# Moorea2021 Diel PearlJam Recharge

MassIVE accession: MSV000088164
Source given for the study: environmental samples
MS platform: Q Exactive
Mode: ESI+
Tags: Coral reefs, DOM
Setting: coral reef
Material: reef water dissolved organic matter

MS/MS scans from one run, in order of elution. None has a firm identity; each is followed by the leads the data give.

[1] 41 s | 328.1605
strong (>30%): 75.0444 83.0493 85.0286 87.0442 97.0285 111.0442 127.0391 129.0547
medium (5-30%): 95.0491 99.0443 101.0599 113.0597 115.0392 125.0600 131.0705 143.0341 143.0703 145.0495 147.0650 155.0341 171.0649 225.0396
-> Likely formula C12H22O9 ([M+NH4]+, ion C12H26NO9+).
Assigned peaks: 75.0444: C3H7O2+; 83.0493: C5H7O+; 85.0286: C4H5O2+; 87.0442: C4H7O2+; 95.0491: C6H7O+; 97.0285: C5H5O2+; 99.0443: C5H7O2+; 101.0599: C5H9O2+; 111.0442: C6H7O2+; 113.0597: C6H9O2+; 115.0392: C5H7O3+; 125.0600: C7H9O2+; 127.0391: C6H7O3+; 129.0547: C6H9O3+; 131.0705: C6H11O3+; 143.0341: C6H7O4+; 143.0703: C7H11O3+; 145.0495: C6H9O4+; 147.0650: C6H11O4+; 155.0341: C7H7O4+; 171.0649: C8H11O4+

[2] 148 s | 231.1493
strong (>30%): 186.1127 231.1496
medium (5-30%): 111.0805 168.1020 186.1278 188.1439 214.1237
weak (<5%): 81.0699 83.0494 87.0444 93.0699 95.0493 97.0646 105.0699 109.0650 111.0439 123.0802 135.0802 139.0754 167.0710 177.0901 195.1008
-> Ion formula C14H19N2O+; adduct and structure open. This ion alone may not settle the call.

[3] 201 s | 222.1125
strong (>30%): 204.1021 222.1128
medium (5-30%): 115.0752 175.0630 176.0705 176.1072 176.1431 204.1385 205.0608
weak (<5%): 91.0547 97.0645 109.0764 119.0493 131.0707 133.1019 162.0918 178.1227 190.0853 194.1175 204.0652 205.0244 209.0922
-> Likely formula C12H15NO3 ([M+H]+, ion C12H16NO3+).
Assigned peaks: 115.0752: C6H11O2+; 119.0493: C8H7O+; 162.0918: C10H12NO+ (C2H4O2 lost); 175.0630: C10H9NO2+•; 176.0705: C10H10NO2+ (C2H6O lost); 176.1072: C11H14NO+ (CH2O2 lost); 178.1227: C11H16NO+ (CO2 lost); 194.1175: C11H16NO2+ (CO lost); 204.1021: C12H14NO2+ (H2O lost); 222.1128: C12H16NO3+ precursor

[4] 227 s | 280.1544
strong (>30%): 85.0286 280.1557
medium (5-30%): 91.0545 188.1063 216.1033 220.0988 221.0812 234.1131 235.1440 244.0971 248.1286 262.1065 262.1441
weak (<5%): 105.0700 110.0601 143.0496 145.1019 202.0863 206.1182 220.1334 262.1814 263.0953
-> Ion formula probably C15H22NO4+. This spectrum alone may not be enough to confirm it.
Assigned peaks: 85.0286: C4H5O2+; 91.0545: C7H7+; 105.0700: C8H9+; 110.0601: C6H8NO+; 143.0496: C10H7O+; 145.1019: C11H13+; 188.1063: C12H14NO+ (C3H8O3 lost); 202.0863: C12H12NO2+ (C3H10O2 lost); 206.1182: C12H16NO2+ (C3H6O2 lost); 220.1334: C13H18NO2+ (C2H4O2 lost); 221.0812: C12H13O4+ (C3H9N lost); 234.1131: C13H16NO3+ (C2H6O lost); 248.1286: C14H18NO3+ (CH4O lost); 262.1441: C15H20NO3+ (H2O lost); 280.1557: C15H22NO4+ precursor

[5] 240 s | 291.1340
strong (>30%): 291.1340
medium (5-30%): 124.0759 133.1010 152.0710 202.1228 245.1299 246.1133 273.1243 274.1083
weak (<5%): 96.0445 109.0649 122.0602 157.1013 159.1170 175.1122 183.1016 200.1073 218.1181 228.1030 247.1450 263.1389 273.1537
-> Ion formula C15H19N2O4+; adduct and structure open.
Assigned peaks: 96.0445: C5H6NO+; 109.0649: C7H9O+; 122.0602: C7H8NO+; 124.0759: C7H10NO+; 133.1010: C10H13+; 152.0710: C8H10NO2+; 157.1013: C12H13+; 159.1170: C12H15+; 175.1122: C12H15O+; 183.1016: C10H15O3+; 200.1073: C13H14NO+ (C2H5NO3 lost); 202.1228: C13H16NO+ (C2H3NO3 lost); 218.1181: C13H16NO2+ (C2H3NO2 lost); 228.1030: C14H14NO2+ (CH5NO2 lost); 246.1133: C14H16NO3+ (CH3NO lost); 247.1450: C14H19N2O2+ (CO2 lost); 263.1389: C14H19N2O3+ (CO lost); 273.1243: C15H17N2O3+ (H2O lost); 274.1083: C15H16NO4+ (NH3 lost); 291.1340: C15H19N2O4+ precursor

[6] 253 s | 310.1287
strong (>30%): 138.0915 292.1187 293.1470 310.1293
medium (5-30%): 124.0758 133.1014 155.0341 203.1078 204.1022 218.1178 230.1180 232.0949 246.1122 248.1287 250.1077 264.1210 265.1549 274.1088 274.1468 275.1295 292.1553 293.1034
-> Likely formula C15H19NO6 ([M+H]+, ion C15H20NO6+).
Assigned peaks: 124.0758: C7H10NO+; 133.1014: C10H13+; 138.0915: C8H12NO+; 155.0341: C7H7O4+; 203.1078: C13H15O2+; 204.1022: C12H14NO2+; 218.1178: C13H16NO2+ (C2H4O4 lost); 230.1180: C14H16NO2+ (CH4O4 lost); 246.1122: C14H16NO3+ (CH2O2 + H2O lost); 248.1287: C14H18NO3+ (CH2O3 lost); 250.1077: C13H16NO4+ (C2H4O2 lost); 292.1187: C15H18NO5+ (H2O lost); 310.1293: C15H20NO6+ precursor

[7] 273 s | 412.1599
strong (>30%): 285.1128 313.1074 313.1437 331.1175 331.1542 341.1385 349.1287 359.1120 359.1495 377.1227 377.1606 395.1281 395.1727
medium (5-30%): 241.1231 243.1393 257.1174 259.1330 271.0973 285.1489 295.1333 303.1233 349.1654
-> Likely formula C19H22O9 ([M+NH4]+, ion C19H26NO9+).
Assigned peaks: 241.1231: C16H17O2+; 257.1174: C16H17O3+; 259.1330: C16H19O3+; 271.0973: C16H15O4+; 285.1128: C17H17O4+; 285.1489: C18H21O3+; 303.1233: C17H19O5+; 313.1074: C18H17O5+ (CH9NO4 lost); 331.1175: C18H19O6+ (CH7NO3 lost); 349.1287: C18H21O7+ (CH5NO2 lost); 359.1120: C19H19O7+ (2 H2O + NH3 lost); 377.1227: C19H21O8+ (H2O + NH3 lost)

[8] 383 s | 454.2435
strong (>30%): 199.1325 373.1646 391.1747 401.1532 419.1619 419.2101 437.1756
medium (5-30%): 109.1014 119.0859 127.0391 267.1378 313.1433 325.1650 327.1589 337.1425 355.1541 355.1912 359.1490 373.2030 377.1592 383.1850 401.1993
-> Ion formula probably C23H36NO8+.
Assigned peaks: 109.1014: C8H13+; 119.0859: C9H11+; 127.0391: C6H7O3+; 199.1325: C11H19O3+; 325.1650: C17H25O6+; 327.1589: C20H23O4+; 355.1541: C21H23O5+ (C2H13NO3 lost); 355.1912: C22H27O4+ (CH9NO4 lost); 359.1490: C20H23O6+ (C3H13NO2 lost); 373.1646: C21H25O6+ (C2H11NO2 lost); 377.1592: C20H25O7+ (C3H11NO lost); 383.1850: C23H27O5+ (H9NO3 lost); 391.1747: C21H27O7+ (C2H9NO lost)

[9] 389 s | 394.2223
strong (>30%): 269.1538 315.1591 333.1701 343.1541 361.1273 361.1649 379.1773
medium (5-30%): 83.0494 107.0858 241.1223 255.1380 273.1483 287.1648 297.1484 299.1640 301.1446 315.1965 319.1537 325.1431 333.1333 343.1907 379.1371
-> Ion formula probably C21H32NO6+.

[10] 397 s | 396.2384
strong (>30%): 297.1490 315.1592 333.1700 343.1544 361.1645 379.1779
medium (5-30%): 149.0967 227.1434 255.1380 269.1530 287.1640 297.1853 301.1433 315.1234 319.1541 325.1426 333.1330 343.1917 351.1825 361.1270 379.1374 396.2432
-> Ion formula probably C21H34NO6+.

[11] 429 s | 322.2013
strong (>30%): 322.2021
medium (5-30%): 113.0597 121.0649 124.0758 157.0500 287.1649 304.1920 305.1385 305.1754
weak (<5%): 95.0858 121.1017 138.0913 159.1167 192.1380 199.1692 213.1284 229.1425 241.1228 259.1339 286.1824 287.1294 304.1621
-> Ion formula C18H28NO4+; adduct and structure open.
Assigned peaks: 95.0858: C7H11+; 113.0597: C6H9O2+; 121.0649: C8H9O+; 121.1017: C9H13+; 124.0758: C7H10NO+; 138.0913: C8H12NO+; 157.0500: C7H9O4+; 159.1167: C12H15+; 192.1380: C12H18NO+; 199.1692: C12H23O2+; 213.1284: C15H17O+; 241.1228: C16H17O2+ (C2H11NO2 lost); 259.1339: C16H19O3+ (C2H9NO lost); 287.1649: C18H23O3+ (H2O + NH3 lost); 305.1754: C18H25O4+ (NH3 lost); 322.2021: C18H28NO4+ precursor

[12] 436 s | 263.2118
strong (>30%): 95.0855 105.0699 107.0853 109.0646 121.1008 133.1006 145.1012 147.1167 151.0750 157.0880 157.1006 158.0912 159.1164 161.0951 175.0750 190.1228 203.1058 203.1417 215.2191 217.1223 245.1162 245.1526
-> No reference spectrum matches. Formula: undetermined. By mass alone: 147.1167 C11H15+, 145.1012 C11H13+, 109.0646 C7H9O+, 107.0853 C8H11+, 105.0699 C8H9+, 95.0855 C7H11+.

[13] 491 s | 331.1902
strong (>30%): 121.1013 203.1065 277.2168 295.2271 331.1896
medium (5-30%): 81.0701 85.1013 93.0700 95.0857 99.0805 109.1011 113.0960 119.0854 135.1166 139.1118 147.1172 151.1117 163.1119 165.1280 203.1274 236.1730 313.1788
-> Ion formula C20H27O4+; adduct and structure open.
Assigned peaks: 81.0701: C6H9+; 85.1013: C6H13+; 93.0700: C7H9+; 95.0857: C7H11+; 99.0805: C6H11O+; 109.1011: C8H13+; 113.0960: C7H13O+; 119.0854: C9H11+; 121.1013: C9H13+; 135.1166: C10H15+; 139.1118: C9H15O+; 147.1172: C11H15+; 151.1117: C10H15O+; 163.1119: C11H15O+; 165.1280: C11H17O+; 203.1065: C13H15O2+; 203.1274: C10H19O4+; 331.1896: C20H27O4+ precursor

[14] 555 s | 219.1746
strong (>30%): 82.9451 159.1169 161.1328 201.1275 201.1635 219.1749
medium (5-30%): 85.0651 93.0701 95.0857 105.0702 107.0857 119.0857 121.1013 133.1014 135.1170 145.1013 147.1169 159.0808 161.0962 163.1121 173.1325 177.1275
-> Ion formula C15H23O+; adduct and structure open.
Assigned peaks: 85.0651: C5H9O+; 93.0701: C7H9+; 95.0857: C7H11+; 105.0702: C8H9+; 107.0857: C8H11+; 119.0857: C9H11+; 121.1013: C9H13+ (C6H10O lost); 133.1014: C10H13+ (C5H10O lost); 135.1170: C10H15+ (C5H8O lost); 145.1013: C11H13+ (C4H10O lost); 147.1169: C11H15+ (C4H8O lost); 159.1169: C12H15+ (C3H8O lost); 161.0962: C11H13O+ (C4H10 lost); 161.1328: C12H17+ (C3H6O lost); 163.1121: C11H15O+ (C4H8 lost); 173.1325: C13H17+ (C2H6O lost); 177.1275: C12H17O+ (C3H6 lost); 201.1635: C15H21+ (H2O lost); 219.1749: C15H23O+ precursor

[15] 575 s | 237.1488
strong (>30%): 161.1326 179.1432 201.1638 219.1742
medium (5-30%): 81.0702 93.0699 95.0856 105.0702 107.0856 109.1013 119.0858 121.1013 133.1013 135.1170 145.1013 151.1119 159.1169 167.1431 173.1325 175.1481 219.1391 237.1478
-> Likely formula C14H20O3 ([M+H]+, ion C14H21O3+).
Assigned peaks: 81.0702: C6H9+; 93.0699: C7H9+; 95.0856: C7H11+; 105.0702: C8H9+; 107.0856: C8H11+; 109.1013: C8H13+; 119.0858: C9H11+; 121.1013: C9H13+; 133.1013: C10H13+; 135.1170: C10H15+; 145.1013: C11H13+ (C3H8O3 lost); 151.1119: C10H15O+ (C4H6O2 lost); 159.1169: C12H15+ (C2H6O3 lost); 161.1326: C12H17+ (C2H4O3 lost); 167.1431: C11H19O+ (C3H2O2 lost); 173.1325: C13H17+ (CH2O2 + H2O lost); 175.1481: C13H19+ (CH2O3 lost); 179.1432: C12H19O+ (C2H2O2 lost); 219.1391: C14H19O2+ (H2O lost); 237.1478: C14H21O3+ precursor

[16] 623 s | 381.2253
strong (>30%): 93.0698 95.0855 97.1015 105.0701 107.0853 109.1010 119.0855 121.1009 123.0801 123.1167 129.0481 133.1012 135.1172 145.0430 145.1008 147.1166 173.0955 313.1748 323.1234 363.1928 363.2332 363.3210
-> Likely formula C19H34O6 ([M+Na]+, ion C19H34NaO6+). This ion alone may not settle the call.
Assigned peaks: 93.0698: C7H9+; 95.0855: C7H11+; 97.1015: C7H13+; 105.0701: C8H9+; 107.0853: C8H11+; 109.1010: C8H13+; 119.0855: C9H11+; 121.1009: C9H13+; 123.0801: C8H11O+; 123.1167: C9H15+; 133.1012: C10H13+; 135.1172: C10H15+; 145.1008: C11H13+; 147.1166: C11H15+; 173.0955: C12H13O+

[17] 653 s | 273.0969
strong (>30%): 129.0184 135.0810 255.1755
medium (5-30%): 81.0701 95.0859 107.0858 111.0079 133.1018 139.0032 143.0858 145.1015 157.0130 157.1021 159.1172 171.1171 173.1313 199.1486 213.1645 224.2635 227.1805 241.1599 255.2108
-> Ion formula probably C12H17O7+.
Assigned peaks: 81.0701: C6H9+; 95.0859: C7H11+; 107.0858: C8H11+; 111.0079: C5H3O3+; 129.0184: C5H5O4+; 133.1018: C10H13+; 135.0810: C9H11O+; 143.0858: C11H11+; 157.0130: C6H5O5+

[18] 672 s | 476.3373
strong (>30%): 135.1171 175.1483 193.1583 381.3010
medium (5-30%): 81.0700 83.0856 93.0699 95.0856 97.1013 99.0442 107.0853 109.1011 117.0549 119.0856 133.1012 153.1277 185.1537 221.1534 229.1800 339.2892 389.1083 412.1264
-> Ion formula probably C28H46NO5+.
Assigned peaks: 81.0700: C6H9+; 83.0856: C6H11+; 93.0699: C7H9+; 95.0856: C7H11+; 97.1013: C7H13+; 99.0442: C5H7O2+; 107.0853: C8H11+; 109.1011: C8H13+; 117.0549: C5H9O3+; 119.0856: C9H11+; 133.1012: C10H13+; 135.1171: C10H15+; 153.1277: C10H17O+; 175.1483: C13H19+; 185.1537: C11H21O2+; 193.1583: C13H21O+; 221.1534: C14H21O2+; 229.1800: C13H25O3+; 339.2892: C21H39O3+; 381.3010: C23H41O4+ (C5H5NO lost)
